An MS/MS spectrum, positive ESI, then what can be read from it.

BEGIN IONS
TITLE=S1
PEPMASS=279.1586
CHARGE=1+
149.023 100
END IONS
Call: Likely formula C16H22O4 ([M+H]+, ion C16H23O4+). Class: Benzene and substituted derivatives. It comes off at 3555 s.
Chance of each structure for C16H22O4 [M+H]+: 0.30 Diisobutyl phthalate, CC(C)COC(=O)c1ccccc1C(=O)OCC(C)C; 0.06 Octyl hydrogen phthalate, CCCCCCCCOC(=O)c1ccccc1C(=O)O; 0.06 Dibutyl phthalate, CCCCOC(=O)c1ccccc1C(=O)OCCCC; 0.58 other
Peaks: m/z 149.023 C8H5O3+

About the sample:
Organism or sample type: Homo sapiens
Acquired on: LTQ Orbitrap Velos
Time: 36 h
Material: primary human airway epithelial cells
Method: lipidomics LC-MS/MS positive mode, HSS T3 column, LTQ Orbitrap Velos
Treatment: icMERS-CoV infection
Study: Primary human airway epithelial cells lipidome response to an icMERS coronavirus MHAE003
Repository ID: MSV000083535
